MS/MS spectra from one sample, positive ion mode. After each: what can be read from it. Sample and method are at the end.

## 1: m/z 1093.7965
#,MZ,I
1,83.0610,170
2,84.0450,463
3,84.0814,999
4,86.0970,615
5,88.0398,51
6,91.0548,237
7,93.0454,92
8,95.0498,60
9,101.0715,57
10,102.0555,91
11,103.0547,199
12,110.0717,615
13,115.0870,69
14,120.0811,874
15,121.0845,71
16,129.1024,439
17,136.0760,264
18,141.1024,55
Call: Low-mass fragments fit 136.0760 C8H10NO+, 120.0811 C8H10N+, 115.0870 C5H11N2O+, 110.0717 C5H8N3+, 103.0547 C8H7+, 102.0555 C4H8NO2+, 101.0715 C4H9N2O+, 95.0498 C6H7O+, 93.0454 C5H5N2+, 91.0548 C7H7+, 88.0398 C3H6NO2+, 86.0970 C5H12N+, 84.0814 C5H10N+, 84.0450 C4H6NO+, 83.0610 C4H7N2+. No formula scored well. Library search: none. Elutes at 149 s.

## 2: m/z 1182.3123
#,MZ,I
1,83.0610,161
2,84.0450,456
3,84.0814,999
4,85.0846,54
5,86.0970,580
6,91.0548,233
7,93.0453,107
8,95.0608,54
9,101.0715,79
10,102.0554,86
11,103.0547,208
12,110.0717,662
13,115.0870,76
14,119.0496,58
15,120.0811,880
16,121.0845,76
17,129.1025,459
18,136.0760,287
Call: Low-mass fragments fit 120.0811 C8H10N+, 115.0870 C5H11N2O+, 110.0717 C5H8N3+, 103.0547 C8H7+, 102.0554 C4H8NO2+, 101.0715 C4H9N2O+, 95.0608 C5H7N2+, 93.0453 C5H5N2+, 91.0548 C7H7+, 86.0970 C5H12N+, 84.0814 C5H10N+, 84.0450 C4H6NO+, 83.0610 C4H7N2+. No formula scored well. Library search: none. Elutes at 149 s.

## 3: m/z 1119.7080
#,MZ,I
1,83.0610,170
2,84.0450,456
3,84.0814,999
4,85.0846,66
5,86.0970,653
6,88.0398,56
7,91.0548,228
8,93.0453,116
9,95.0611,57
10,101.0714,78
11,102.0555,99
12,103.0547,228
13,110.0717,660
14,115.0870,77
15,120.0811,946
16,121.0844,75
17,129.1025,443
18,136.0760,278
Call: Low-mass fragments fit 120.0811 C8H10N+, 115.0870 C5H11N2O+, 110.0717 C5H8N3+, 103.0547 C8H7+, 102.0555 C4H8NO2+, 101.0714 C4H9N2O+, 95.0611 C5H7N2+, 93.0453 C5H5N2+, 91.0548 C7H7+, 88.0398 C3H6NO2+, 86.0970 C5H12N+, 84.0814 C5H10N+, 84.0450 C4H6NO+, 83.0610 C4H7N2+. No formula scored well. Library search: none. Elutes at 149 s.

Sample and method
Acquired on: Q Exactive Plus
Study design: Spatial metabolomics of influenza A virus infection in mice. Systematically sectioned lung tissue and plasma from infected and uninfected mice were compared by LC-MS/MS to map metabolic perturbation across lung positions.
Run type: blank
Method: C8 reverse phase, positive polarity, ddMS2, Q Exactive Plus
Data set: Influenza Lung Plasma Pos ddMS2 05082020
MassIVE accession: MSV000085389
